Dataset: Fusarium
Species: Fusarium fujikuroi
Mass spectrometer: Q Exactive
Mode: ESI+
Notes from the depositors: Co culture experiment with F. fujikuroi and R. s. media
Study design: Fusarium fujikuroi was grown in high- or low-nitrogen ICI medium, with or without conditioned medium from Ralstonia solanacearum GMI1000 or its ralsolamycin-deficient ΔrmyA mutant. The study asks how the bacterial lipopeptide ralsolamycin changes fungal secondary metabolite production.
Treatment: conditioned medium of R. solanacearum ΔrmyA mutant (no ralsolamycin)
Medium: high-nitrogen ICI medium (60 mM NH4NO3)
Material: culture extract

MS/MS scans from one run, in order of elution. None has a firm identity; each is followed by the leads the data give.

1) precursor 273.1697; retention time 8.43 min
(55.055,179) C4H7+;
(69.071,135) C5H9+;
(71.050,107) C4H7O+;
(71.087,395) C5H11+;
(73.066,810) C4H9O+;
(81.071,138) C6H9+ (C8H16O5 lost);
(83.086,268) C6H11+ (C8H14O5 lost);
(85.029,313) C4H5O2+ (C10H20O3 lost);
(95.086,113) C7H11+ (C7H14O5 lost);
(97.066,136) C6H9O+ (C8H16O4 lost);
(97.102,263) C7H13+ (C7H12O5 lost);
(101.024,320) C4H5O3+ (C10H20O2 lost);
(101.060,1000) C5H9O2+ (C9H16O3 lost);
(103.040,120) C4H7O3+ (C10H18O2 lost);
(111.045,217) C6H7O2+ (C8H18O3 lost);
(111.081,425) C7H11O+ (C7H14O4 lost);
(115.076,166) C6H11O2+ (C8H14O3 lost);
(121.102,468) C9H13+ (C5H12O5 lost);
(129.055,228) C6H9O3+ (C8H16O2 lost);
(129.092,232) C7H13O2+ (C7H12O3 lost);
(135.117,159) C10H15+ (C4H10O5 lost);
(139.076,411) C8H11O2+ (C6H14O3 lost);
(139.112,105) C9H15O+ (C5H10O4 lost);
(143.070,293);
(155.070,309) C8H11O3+ (C6H14O2 lost);
(157.086,439) C8H13O3+ (C6H12O2 lost);
(165.091,199);
(213.128,115)
Interpretation: Tentative composition C14H25O5+. Another ion of the same compound would help confirm this. Confidence 0.79.

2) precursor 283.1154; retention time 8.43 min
(55.055,147) C4H7+;
(57.071,105) C4H9+;
(69.071,143) C5H9+;
(71.087,188) C5H11+;
(73.066,375) C4H9O+;
(79.055,103) C6H7+;
(81.071,165) C6H9+;
(89.061,143) C4H9O2+ (C8H11NaO4 lost);
(95.087,126) C7H11+ (C5H9NaO6 lost);
(97.065,90) C6H9O+ (C6H11NaO5 lost);
(101.060,478) C5H9O2+ (C7H11NaO4 lost);
(105.034,148) C7H5O+ (C5H15NaO5 lost);
(105.071,298) C8H9+ (C4H11NaO6 lost);
(107.050,99) C7H7O+ (C5H13NaO5 lost);
(107.086,88) C8H11+ (C4H9NaO6 lost);
(115.040,159) C5H7O3+ (C7H13NaO3 lost);
(115.076,272) C6H11O2+ (C6H9NaO4 lost);
(121.065,108) C8H9O+ (C4H11NaO5 lost);
(121.102,118) C9H13+ (C3H7NaO6 lost);
(135.117,104) C10H15+ (C2H5NaO6 lost);
(143.071,376);
(169.049,186) C8H9O4+ (C4H11NaO2 lost);
(171.101,154) C7H16NaO3+ (C5H4O3 lost);
(179.034,169);
(183.063,237) C7H12NaO4+ (C5H8O2 lost);
(213.111,193) C9H18NaO4+ (C3H2O2 lost);
(281.100,385);
(283.115,1000) precursor
Interpretation: Ion C12H20NaO6+, likely [M+Na]+ of C12H20O6; structure open. Confidence 0.85.

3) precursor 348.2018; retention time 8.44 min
(55.055,21);
(57.071,29);
(69.071,22);
(71.087,21);
(73.066,178) C4H9O+;
(85.066,43) C5H9O+;
(95.050,27);
(97.102,62) C7H13+;
(101.060,322) C5H9O2+;
(105.071,89) C8H9+;
(111.045,177) C6H7O2+;
(113.060,171) C6H9O2+;
(115.076,1000) C6H11O2+;
(116.079,65);
(117.055,65) C5H9O3+;
(129.055,261) C6H9O3+;
(131.071,27);
(143.071,574);
(143.107,23);
(145.050,22);
(171.065,92) C8H11O4+ (C8H19NO3 lost);
(171.102,79) C9H15O3+ (C7H15NO4 lost);
(173.081,84) C8H13O4+ (C8H17NO3 lost);
(185.082,50) C9H13O4+ (C7H17NO3 lost);
(185.117,448) C10H17O3+ (C6H13NO4 lost);
(186.121,43);
(213.112,73) C11H17O4+ (C5H13NO3 lost);
(315.145,24)
Interpretation: Ion C16H30NO7+, likely [M+NH4]+ of C16H26O7; structure open. Confidence 0.82.

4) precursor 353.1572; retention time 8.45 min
(69.071,64) C5H9+;
(73.066,149) C4H9O+;
(81.071,49) C6H9+;
(101.060,256) C5H9O2+;
(105.071,433) C8H9+;
(111.044,72) C6H7O2+;
(115.076,454) C6H11O2+;
(116.079,77);
(117.055,86) C5H9O3+;
(121.065,98) C8H9O+;
(143.071,233);
(144.074,84);
(151.037,128) C6H8NaO3+;
(153.053,71) C6H10NaO3+;
(171.101,65) C9H15O3+ (C7H11NaO4 lost);
(174.093,92);
(201.112,57) C10H17O4+ (C6H9NaO3 lost);
(213.074,86) C8H14NaO5+ (C8H12O2 lost);
(225.110,268) C10H18NaO4+ (C6H8O3 lost);
(239.053,438) C9H12NaO6+ (C7H14O lost);
(239.087,76);
(241.105,179) C10H18NaO5+ (C6H8O2 lost);
(243.123,57);
(271.169,56);
(281.099,179) C12H18NaO6+ (C4H8O lost);
(308.901,170);
(319.152,50);
(353.157,1000) precursor
Interpretation: Ion C16H26NaO7+, likely [M+Na]+ of C16H26O7; structure open. Another ion of the same compound would help confirm this. Confidence 0.76.

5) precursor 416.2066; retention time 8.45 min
(73.029,460) C3H5O2+;
(93.071,417) C7H9+;
(102.056,301) C4H8NO2+;
(105.070,375) C8H9+;
(115.076,788) C6H11O2+;
(133.102,481) C10H13+;
(195.117,369) C15H15+;
(197.097,453) C14H13O+;
(211.113,345) C15H15O+;
(213.128,347) C15H17O+;
(223.113,354) C16H15O+ (C7H15NO5 lost);
(237.128,620) C17H17O+ (C6H13NO5 lost);
(265.122,1000) C18H17O2+ (C5H13NO4 lost);
(266.126,535);
(293.118,649);
(294.120,344);
(325.143,462) C20H21O4+ (C3H9NO2 lost);
(326.144,343);
(336.160,377) C21H22NO3+ (C2H8O3 lost);
(338.176,387) C21H24NO3+ (C2H6O3 lost);
(354.171,303) C21H24NO4+ (C2H6O2 lost);
(364.154,493) C22H22NO4+ (CH8O2 lost);
(365.159,324);
(366.170,567) C22H24NO4+ (CH6O2 lost);
(382.165,453) C22H24NO5+ (CH6O lost);
(384.180,470) C22H26NO5+ (CH4O lost);
(396.180,365);
(402.191,688) C22H28NO6+ (CH2 lost)
Interpretation: Ion C23H30NO6+, likely [M+H]+ of C23H29NO6; structure open. Confidence 0.78.

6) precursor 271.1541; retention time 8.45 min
(55.055,99) C4H7+;
(69.071,102) C5H9+;
(71.050,104) C4H7O+;
(71.087,447) C5H11+;
(73.066,664) C4H9O+ (C10H14O4 lost);
(83.086,234) C6H11+ (C8H12O5 lost);
(85.029,121) C4H5O2+ (C10H18O3 lost);
(95.086,102) C7H11+ (C7H12O5 lost);
(101.024,199) C4H5O3+ (C10H18O2 lost);
(101.060,1000) C5H9O2+ (C9H14O3 lost);
(107.050,116) C7H7O+ (C7H16O4 lost);
(111.044,439) C6H7O2+ (C8H16O3 lost);
(111.081,254) C7H11O+ (C7H12O4 lost);
(115.039,160) C5H7O3+ (C9H16O2 lost);
(115.076,148) C6H11O2+ (C8H12O3 lost);
(121.102,241) C9H13+ (C5H10O5 lost);
(129.055,296) C6H9O3+ (C8H14O2 lost);
(129.092,348) C7H13O2+ (C7H10O3 lost);
(135.117,96) C10H15+ (C4H8O5 lost);
(139.076,140) C8H11O2+ (C6H12O3 lost);
(141.091,102) C8H13O2+ (C6H10O3 lost);
(155.070,322) C8H11O3+ (C6H12O2 lost);
(157.086,102) C8H13O3+ (C6H10O2 lost);
(171.065,200) C8H11O4+ (C6H12O lost);
(183.102,102) C10H15O3+ (C4H8O2 lost);
(183.117,128);
(211.112,797);
(212.116,160)
Interpretation: Tentative composition C14H23O5+. Confidence 0.88.

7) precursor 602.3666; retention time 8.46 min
(101.060,27);
(115.076,32);
(117.055,25);
(469.314,55) C24H46NaO7+ (C8H7NO lost);
(470.281,47);
(487.327,37);
(488.328,25);
(542.345,938) C30H49NNaO6+ (C2H4O2 lost);
(543.349,338);
(544.324,655) C29H47NNaO7+ (C3H6O lost);
(602.367,1000) precursor
Interpretation: Ion C32H53NNaO8+, likely [M+Na]+ of C32H53NO8; structure open. Another ion of the same compound would help confirm this. Confidence 0.83.

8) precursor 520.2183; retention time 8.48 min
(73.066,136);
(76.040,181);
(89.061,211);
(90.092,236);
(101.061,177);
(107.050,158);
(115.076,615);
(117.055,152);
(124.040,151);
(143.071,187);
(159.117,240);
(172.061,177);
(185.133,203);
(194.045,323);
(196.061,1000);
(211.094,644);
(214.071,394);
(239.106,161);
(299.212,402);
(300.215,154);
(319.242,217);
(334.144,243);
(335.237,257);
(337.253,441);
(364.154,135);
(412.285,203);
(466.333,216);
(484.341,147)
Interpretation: By mass alone: 159.117 C12H15+, 124.040 C6H6NO2+, 117.055 C5H9O3+, 101.061 C5H9O2+, 90.092 C4H12NO+, 89.061 C4H9O2+, 76.040 C2H6NO2+, 73.066 C4H9O+. No confident formula. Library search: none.

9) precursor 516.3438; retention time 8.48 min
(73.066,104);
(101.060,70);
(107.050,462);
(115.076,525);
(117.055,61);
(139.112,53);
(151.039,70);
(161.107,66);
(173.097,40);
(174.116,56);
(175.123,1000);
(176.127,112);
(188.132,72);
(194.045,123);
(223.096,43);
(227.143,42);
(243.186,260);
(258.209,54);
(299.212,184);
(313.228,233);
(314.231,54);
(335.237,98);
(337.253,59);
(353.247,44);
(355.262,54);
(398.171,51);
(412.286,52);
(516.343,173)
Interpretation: By mass alone: 117.055 C5H9O3+, 73.066 C4H9O+. Ranked ion formulas (unconfirmed): C29H46N3O5+ 0.15. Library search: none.

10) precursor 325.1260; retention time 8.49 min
(55.055,39);
(71.050,45) C4H7O+;
(73.066,311) C4H9O+;
(86.097,53);
(87.045,48) C4H7O2+;
(100.113,36);
(101.060,391) C5H9O2+;
(105.070,335) C8H9+;
(106.074,42);
(108.045,43);
(115.076,497) C6H11O2+;
(121.029,609) C7H5O2+;
(121.065,50) C8H9O+;
(122.033,41);
(135.081,39);
(135.117,38);
(136.076,39);
(143.071,1000);
(144.074,73);
(165.052,67) C7H10NaO3+ (C7H12O4 lost);
(211.058,559) C8H12NaO5+ (C6H10O2 lost);
(212.061,38);
(221.081,43);
(237.109,91) C11H18NaO4+ (C3H4O3 lost);
(255.120,44) C11H20NaO5+ (C3H2O2 lost);
(296.131,60);
(309.134,48);
(325.126,373) precursor
Interpretation: Ion C14H22NaO7+, likely [M+Na]+ of C14H22O7; structure open. Confidence 0.87.

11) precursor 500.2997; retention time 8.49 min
(59.050,48) C3H7O+;
(73.066,45) C4H9O+;
(100.113,22) C6H14N+;
(101.061,59) C5H9O2+;
(105.071,30) C8H9+;
(107.050,73) C7H7O+;
(115.076,104) C6H11O2+;
(117.055,49) C5H9O3+;
(143.070,39);
(151.038,38);
(158.082,21) C7H12NO3+;
(171.101,25) C9H15O3+;
(173.097,24) C12H13O+;
(175.124,25);
(185.133,31) C14H17+;
(209.133,27) C16H17+;
(211.112,38) C15H15O+;
(213.128,24) C15H17O+;
(227.083,27);
(229.172,52);
(239.107,34) C16H15O2+;
(319.243,34);
(334.144,26) C18H22O6+•;
(337.253,64);
(385.110,35);
(411.248,35);
(412.283,31) C24H39NNaO3+ (C3H4O3 lost);
(500.298,1000) precursor
Interpretation: Ion C27H43NNaO6+, likely [M+Na]+ of C27H43NO6; structure open. Class: Steroids and steroid derivatives. Another ion of the same compound would help confirm this. Confidence 0.90.

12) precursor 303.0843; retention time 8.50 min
(55.055,28);
(69.071,106) C5H9+;
(73.066,191) C4H9O+;
(87.045,28);
(87.081,54) C5H11O+;
(97.102,28);
(101.060,107) C5H9O2+;
(105.071,227) C8H9+ (C6H7NaO6 lost);
(111.045,75) C6H7O2+ (C8H9NaO4 lost);
(113.060,36);
(115.076,1000) C6H11O2+ (C8H5NaO4 lost);
(116.079,69);
(117.055,24);
(120.081,73);
(125.097,24);
(127.076,23);
(129.055,67) C6H9O3+ (C8H7NaO3 lost);
(131.071,23);
(143.071,83);
(157.086,112) C8H13O3+ (C6H3NaO3 lost);
(161.096,50) C11H13O+ (C3H3NaO5 lost);
(171.065,67) C8H11O4+ (C6H5NaO2 lost);
(189.016,226) C8H6NaO4+ (C6H10O2 lost);
(190.020,22);
(261.124,33)
Interpretation: Tentative composition C14H16NaO6+. Confidence 0.57.
Chance of each structure for C14H16O6 [M+Na]+: 2-[2-(carboxymethyl)butoxycarbonyl]benzoic acid, CCC(COC(=O)c1ccccc1C(=O)O)CC(=O)O, p=0.13; other, p=0.87

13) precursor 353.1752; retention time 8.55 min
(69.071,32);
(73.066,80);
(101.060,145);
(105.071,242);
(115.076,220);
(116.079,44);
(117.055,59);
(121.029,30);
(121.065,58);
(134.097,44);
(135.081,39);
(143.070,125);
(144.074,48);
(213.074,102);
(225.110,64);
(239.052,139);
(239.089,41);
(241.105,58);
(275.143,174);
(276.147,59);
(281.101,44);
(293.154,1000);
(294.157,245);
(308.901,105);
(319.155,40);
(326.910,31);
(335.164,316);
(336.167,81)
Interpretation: Neutral losses: C2H4O2 to 293.154. By mass alone: 117.055 C5H9O3+, 105.071 C8H9+, 101.060 C5H9O2+, 73.066 C4H9O+. No confident formula. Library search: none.

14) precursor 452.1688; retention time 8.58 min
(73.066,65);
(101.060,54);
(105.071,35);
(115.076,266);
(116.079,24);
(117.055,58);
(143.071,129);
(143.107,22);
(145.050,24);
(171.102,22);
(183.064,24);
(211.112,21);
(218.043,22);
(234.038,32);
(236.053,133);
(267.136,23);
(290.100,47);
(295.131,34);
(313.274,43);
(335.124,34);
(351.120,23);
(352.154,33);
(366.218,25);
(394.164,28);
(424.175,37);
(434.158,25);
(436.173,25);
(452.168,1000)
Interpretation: Neutral losses: CO to 424.175. Ranked ion formulas (unconfirmed): C18H31NO10P+ 0.69; C23H27NNaO7+ 0.16. Assuming C18H31NO10P+: fragments: 434.158 C18H29NO9P+, 424.175 C17H31NO9P+, 394.164 C16H29NO8P+, 352.154 C14H27NO7P+, 351.120 C14H24O8P+, 295.131 C12H24O6P+, 290.100 C8H21NO8P+, 267.136 C11H24O5P+, 236.053 C4H15NO8P+, 234.038 C4H13NO8P+, 218.043 C4H13NO7P+, 211.112 C15H15O+, 171.102 C9H15O3+, 145.050 C6H9O4+, 143.107 C8H15O2+, 117.055 C5H9O3+, 115.076 C6H11O2+, 105.071 C8H9+, 101.060 C5H9O2+, 73.066 C4H9O+. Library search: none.

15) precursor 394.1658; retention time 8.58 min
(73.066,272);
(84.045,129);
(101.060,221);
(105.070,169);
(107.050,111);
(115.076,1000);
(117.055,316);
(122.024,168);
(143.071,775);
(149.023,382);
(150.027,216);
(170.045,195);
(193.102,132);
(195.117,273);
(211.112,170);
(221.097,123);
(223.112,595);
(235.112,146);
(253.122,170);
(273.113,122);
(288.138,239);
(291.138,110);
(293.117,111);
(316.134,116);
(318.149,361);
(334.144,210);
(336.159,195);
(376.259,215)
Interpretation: Ranked ion formulas (unconfirmed): C23H24NO5+ 0.52. If right, neutral C23H23NO5, [M+H]+. Assuming C23H24NO5+: peaks explained: 336.159 C21H22NO3+, 334.144 C21H20NO3+, 318.149 C21H20NO2+, 316.134 C21H18NO2+, 293.117 C19H17O3+, 291.138 C20H19O2+, 288.138 C20H18NO+, 273.113 C16H17O4+, 253.122 C17H17O2+, 235.112 C17H15O+, 223.112 C16H15O+, 221.097 C16H13O+, 211.112 C15H15O+, 195.117 C15H15+, 193.102 C15H13+, 170.045 C7H8NO4+, 149.023 C8H5O3+, 122.024 C6H4NO2+, 117.055 C5H9O3+, 115.076 C6H11O2+, 107.050 C7H7O+, 105.070 C8H9+, 101.060 C5H9O2+, 84.045 C4H6NO+, 73.066 C4H9O+. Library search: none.
